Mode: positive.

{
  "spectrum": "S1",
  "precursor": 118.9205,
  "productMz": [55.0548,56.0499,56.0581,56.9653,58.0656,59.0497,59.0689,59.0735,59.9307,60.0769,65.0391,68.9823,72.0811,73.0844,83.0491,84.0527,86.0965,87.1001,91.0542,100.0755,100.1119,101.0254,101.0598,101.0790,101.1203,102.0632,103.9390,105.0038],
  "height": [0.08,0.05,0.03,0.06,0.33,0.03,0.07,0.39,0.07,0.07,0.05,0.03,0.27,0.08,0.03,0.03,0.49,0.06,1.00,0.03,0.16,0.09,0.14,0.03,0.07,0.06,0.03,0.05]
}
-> Formula: undetermined. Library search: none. Retention 23 s.

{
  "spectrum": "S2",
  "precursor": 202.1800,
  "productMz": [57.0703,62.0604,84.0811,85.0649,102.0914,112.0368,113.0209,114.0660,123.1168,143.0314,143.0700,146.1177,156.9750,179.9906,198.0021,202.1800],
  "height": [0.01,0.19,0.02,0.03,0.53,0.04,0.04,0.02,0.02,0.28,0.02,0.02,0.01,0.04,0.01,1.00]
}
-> [M+H]+ of C11H23NO2, probably 4-Hydroxy-1-(2-hydroxyethyl)-2,2,6,6-tetramethylpiperidine, CC1(C)CC(O)CC(C)(C)N1CCO. Class: Piperidines. Retention 17 s.
Chance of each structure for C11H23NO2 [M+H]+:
- 0.74 4-Hydroxy-1-(2-hydroxyethyl)-2,2,6,6-tetramethylpiperidine, CC1(C)CC(O)CC(C)(C)N1CCO
- 0.04 1-(2-hydroxyethyl)-2,2,5,6-tetramethylpiperidin-4-ol, CC1C(O)CC(C)(C)N(CCO)C1C
- 0.04 1-(2-hydroxyethyl)-2,2,5,5-tetramethylpiperidin-4-ol, CC1(C)CN(CCO)C(C)(C)CC1O
- 0.18 something else
Peaks:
- m/z 62.0604 C2H8NO+
- m/z 85.0649 C5H9O+
- m/z 102.0914 C5H12NO+
- m/z 123.1168 C9H15+ (C2H9NO2 lost)
- m/z 202.1800 C11H24NO2+ precursor

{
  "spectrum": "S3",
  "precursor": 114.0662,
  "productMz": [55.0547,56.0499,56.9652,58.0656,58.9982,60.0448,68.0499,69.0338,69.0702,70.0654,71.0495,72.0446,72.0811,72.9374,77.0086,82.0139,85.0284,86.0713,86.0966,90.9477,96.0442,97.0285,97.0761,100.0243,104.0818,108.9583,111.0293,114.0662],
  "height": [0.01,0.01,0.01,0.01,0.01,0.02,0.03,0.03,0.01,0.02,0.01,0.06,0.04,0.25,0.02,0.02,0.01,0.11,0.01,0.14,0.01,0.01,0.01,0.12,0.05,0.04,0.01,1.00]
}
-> Ion formula C4H8N3O+; adduct and structure open. Retention 17 s.

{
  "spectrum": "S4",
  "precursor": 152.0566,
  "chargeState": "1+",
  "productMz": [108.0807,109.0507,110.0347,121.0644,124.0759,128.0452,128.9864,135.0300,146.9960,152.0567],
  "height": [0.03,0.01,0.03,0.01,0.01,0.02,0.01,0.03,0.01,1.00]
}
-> Ion formula C5H6N5O+; adduct and structure open. Retention 24 s.

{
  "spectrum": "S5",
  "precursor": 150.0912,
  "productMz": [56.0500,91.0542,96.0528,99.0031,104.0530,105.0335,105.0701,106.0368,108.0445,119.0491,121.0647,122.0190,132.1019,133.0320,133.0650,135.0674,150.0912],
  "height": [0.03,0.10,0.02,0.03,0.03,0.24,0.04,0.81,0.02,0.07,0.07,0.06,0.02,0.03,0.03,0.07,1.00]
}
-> Best ion formula, uncertain: C9H12NO+. Retention 25 s.

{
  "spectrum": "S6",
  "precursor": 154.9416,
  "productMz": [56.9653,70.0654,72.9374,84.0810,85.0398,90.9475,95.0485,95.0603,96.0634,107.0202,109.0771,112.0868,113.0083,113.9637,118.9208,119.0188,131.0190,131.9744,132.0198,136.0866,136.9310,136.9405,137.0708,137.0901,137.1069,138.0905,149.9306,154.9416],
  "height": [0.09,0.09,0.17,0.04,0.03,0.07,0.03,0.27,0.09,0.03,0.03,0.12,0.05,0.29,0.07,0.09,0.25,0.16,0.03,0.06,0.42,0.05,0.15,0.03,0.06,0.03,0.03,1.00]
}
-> Reads as inorganic or metal-containing ion. Retention 22 s.

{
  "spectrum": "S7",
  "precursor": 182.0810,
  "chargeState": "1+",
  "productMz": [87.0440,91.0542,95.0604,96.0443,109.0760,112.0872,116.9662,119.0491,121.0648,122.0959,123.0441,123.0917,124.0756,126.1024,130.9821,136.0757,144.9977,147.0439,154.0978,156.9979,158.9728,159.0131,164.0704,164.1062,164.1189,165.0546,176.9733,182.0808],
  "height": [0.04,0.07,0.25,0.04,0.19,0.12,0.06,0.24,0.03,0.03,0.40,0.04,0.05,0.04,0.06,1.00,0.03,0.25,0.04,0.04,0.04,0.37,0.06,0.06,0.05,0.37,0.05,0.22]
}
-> [M+H]+ of C9H11NO3, probably Tyrosine, NC(Cc1ccc(O)cc1)C(=O)O. Class: Carboxylic acids and derivatives. Retention 25 s.
Chance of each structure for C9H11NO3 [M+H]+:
- 0.84 Tyrosine, NC(Cc1ccc(O)cc1)C(=O)O
- 0.16 something else
Peaks:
- m/z 91.0542 C7H7+ benzyl/tropylium
- m/z 96.0443 C5H6NO+ (C4H6O2 lost)
- m/z 119.0491 C8H7O+ (CH5NO2 lost)
- m/z 123.0441 C7H7O2+ (C2H5NO lost)
- m/z 124.0756 C7H10NO+ (C2H2O2 lost)
- m/z 136.0757 C8H10NO+ tyrosine immonium
- m/z 147.0439 C9H7O2+ (H2O + NH3 lost)
- m/z 164.0704 C9H10NO2+ (H2O lost)
- m/z 165.0546 C9H9O3+ (NH3 lost)
- m/z 182.0808 C9H12NO3+ precursor

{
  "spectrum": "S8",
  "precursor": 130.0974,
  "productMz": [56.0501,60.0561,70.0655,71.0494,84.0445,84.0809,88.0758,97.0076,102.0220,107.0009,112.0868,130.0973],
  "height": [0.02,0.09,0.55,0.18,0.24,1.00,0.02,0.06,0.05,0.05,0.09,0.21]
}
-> Ion formula C5H12N3O+; adduct and structure open. Possibly formed in the source. Retention 22 s.

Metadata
Source given for the study: environmental samples
Instrument: Q Exactive
Sample: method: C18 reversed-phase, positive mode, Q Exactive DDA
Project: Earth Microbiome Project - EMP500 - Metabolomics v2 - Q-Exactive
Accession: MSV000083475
